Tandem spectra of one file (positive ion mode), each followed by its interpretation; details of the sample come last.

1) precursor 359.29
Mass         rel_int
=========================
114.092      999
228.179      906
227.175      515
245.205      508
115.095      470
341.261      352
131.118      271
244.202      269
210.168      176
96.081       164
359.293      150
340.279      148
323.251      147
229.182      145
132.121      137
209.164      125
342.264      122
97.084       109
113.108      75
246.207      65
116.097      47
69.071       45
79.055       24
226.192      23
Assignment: By mass alone: 131.118 C6H15N2O+, 114.092 C6H12NO+, 113.108 C6H13N2+, 96.081 C6H10N+. tR 1.1 min.

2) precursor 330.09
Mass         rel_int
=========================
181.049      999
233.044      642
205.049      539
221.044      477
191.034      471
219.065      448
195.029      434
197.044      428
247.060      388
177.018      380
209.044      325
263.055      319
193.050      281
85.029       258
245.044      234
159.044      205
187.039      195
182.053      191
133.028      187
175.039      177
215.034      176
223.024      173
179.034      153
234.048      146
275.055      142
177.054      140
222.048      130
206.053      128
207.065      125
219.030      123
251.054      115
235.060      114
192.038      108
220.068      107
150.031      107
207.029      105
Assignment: Reads as calcium adduct ion (CaC9H24NO7S+). (p = 0.79). tR 1.2 min.

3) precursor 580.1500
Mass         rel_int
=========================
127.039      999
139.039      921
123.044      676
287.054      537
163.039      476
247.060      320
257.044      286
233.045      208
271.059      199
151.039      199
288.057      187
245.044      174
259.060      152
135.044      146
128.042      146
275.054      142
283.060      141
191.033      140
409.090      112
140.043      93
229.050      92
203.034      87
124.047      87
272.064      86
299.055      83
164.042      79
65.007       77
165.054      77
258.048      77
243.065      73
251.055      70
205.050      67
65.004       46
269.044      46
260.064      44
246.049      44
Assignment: By mass alone: 139.039 C7H7O3+, 127.039 C6H7O3+, 123.044 C7H7O2+. tR 1.2 min.

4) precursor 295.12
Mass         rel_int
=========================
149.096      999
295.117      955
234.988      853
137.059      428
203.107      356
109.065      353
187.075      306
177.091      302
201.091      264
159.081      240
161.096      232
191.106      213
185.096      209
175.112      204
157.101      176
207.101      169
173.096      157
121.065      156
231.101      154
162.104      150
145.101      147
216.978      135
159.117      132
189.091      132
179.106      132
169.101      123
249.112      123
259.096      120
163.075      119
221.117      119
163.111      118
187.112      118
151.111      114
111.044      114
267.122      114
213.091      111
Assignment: By mass alone: 169.101 C13H13+, 159.117 C12H15+, 157.101 C12H13+, 149.096 C10H13O+, 145.101 C11H13+, 121.065 C8H9O+, 111.044 C6H7O2+, 109.065 C7H9O+. tR 1.3 min.

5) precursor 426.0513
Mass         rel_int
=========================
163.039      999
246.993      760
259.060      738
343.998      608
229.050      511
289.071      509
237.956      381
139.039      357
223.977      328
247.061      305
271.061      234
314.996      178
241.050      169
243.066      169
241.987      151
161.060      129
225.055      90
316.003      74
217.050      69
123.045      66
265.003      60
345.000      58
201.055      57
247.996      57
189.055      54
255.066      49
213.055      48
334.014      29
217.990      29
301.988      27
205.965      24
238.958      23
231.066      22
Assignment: Reads as calcium adduct ion (CaC16H19N2O7Cl+). (p = 0.59). tR 1.3 min.

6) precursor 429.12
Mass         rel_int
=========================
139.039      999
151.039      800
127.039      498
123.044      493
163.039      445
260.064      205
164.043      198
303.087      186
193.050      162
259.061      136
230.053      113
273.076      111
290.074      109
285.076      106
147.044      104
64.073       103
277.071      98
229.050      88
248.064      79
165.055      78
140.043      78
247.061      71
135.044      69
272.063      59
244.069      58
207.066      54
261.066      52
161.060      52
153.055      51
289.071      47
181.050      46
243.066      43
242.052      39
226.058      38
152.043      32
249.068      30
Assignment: By mass alone: 153.055 C8H9O3+, 139.039 C7H7O3+, 127.039 C6H7O3+, 123.044 C7H7O2+. tR 1.3 min.

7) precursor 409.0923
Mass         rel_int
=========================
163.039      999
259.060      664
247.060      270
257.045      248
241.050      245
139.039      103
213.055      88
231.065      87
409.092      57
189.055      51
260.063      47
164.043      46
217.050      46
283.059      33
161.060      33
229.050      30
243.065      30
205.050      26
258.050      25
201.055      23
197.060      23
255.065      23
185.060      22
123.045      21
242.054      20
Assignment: By mass alone: 139.039 C7H7O3+. tR 1.3 min.

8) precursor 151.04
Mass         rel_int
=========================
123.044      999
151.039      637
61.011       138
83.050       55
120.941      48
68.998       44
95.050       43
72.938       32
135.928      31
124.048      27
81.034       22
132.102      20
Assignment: By mass alone: 123.044 C7H7O2+. tR 1.3 min.

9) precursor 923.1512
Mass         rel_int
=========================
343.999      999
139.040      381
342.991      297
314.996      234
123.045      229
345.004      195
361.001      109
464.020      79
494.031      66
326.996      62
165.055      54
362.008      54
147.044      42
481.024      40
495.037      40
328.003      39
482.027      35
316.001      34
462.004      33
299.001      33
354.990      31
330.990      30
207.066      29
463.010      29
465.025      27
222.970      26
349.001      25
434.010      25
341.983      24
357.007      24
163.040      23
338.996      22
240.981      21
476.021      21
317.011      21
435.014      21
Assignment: By mass alone: 139.040 C7H7O3+, 123.045 C7H7O2+. tR 1.3 min.

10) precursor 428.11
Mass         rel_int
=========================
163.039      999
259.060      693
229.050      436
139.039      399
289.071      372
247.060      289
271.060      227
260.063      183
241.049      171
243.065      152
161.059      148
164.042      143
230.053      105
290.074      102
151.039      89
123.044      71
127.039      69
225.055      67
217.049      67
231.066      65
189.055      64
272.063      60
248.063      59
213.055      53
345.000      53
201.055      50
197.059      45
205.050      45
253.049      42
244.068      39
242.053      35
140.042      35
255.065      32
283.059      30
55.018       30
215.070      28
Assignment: By mass alone: 139.039 C7H7O3+, 127.039 C6H7O3+, 123.044 C7H7O2+. tR 1.3 min.

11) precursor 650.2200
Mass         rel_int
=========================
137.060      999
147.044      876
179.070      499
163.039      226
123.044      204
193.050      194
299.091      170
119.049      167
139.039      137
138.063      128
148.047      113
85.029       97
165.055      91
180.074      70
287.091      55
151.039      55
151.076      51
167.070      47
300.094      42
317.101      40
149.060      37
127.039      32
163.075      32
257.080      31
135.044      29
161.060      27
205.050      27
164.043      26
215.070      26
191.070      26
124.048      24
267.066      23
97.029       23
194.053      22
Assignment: By mass alone: 151.076 C9H11O2+, 139.039 C7H7O3+, 123.044 C7H7O2+, 85.029 C4H5O2+. tR 1.4 min.

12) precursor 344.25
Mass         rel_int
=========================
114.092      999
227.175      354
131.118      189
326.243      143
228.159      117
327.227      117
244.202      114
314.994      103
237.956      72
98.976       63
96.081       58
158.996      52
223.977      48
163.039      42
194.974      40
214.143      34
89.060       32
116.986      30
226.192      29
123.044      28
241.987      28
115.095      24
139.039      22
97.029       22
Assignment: By mass alone: 131.118 C6H15N2O+, 114.092 C6H12NO+, 96.081 C6H10N+. tR 1.4 min.

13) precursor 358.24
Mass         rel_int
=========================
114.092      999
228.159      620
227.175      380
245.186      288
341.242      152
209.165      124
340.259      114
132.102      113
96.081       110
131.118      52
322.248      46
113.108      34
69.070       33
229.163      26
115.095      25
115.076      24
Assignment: By mass alone: 132.102 C6H14NO2+, 131.118 C6H15N2O+, 114.092 C6H12NO+, 96.081 C6H10N+. tR 1.4 min.

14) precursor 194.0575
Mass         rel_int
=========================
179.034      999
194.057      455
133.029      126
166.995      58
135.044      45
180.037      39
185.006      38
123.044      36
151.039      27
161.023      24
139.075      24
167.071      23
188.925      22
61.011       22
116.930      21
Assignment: Reads as calcium adduct ion (CaC4H14N2O4+). (p = 0.63). tR 1.5 min.

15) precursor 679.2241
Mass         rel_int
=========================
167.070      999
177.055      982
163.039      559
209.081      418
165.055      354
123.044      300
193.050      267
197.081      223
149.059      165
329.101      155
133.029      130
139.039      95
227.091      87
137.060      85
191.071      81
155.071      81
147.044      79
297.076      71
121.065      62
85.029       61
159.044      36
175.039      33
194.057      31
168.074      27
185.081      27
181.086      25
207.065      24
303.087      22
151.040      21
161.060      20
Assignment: By mass alone: 155.071 C8H11O3+, 139.039 C7H7O3+, 123.044 C7H7O2+, 121.065 C8H9O+, 85.029 C4H5O2+. tR 1.5 min.

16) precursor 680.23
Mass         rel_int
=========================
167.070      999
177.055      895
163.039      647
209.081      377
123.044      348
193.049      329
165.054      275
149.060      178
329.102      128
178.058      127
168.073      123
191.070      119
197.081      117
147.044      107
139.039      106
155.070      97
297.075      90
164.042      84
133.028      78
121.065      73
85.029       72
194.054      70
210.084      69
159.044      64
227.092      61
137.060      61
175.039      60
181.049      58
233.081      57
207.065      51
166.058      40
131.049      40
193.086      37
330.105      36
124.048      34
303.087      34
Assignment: By mass alone: 155.070 C8H11O3+, 139.039 C7H7O3+, 137.060 C8H9O2+, 123.044 C7H7O2+, 121.065 C8H9O+, 85.029 C4H5O2+. tR 1.5 min.

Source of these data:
Organism or sample type: Euphorbiaceae
Mass spectrometer: Q-Exactive Plus
Preparation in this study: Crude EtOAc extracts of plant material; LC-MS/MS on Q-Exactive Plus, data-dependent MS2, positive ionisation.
Extract: ethyl acetate
Material: plant crude extract
Setting: New Caledonia
Method: Q-Exactive Plus, ddMS2, positive mode
Title: New Caledonian Euphorbiaceae part2
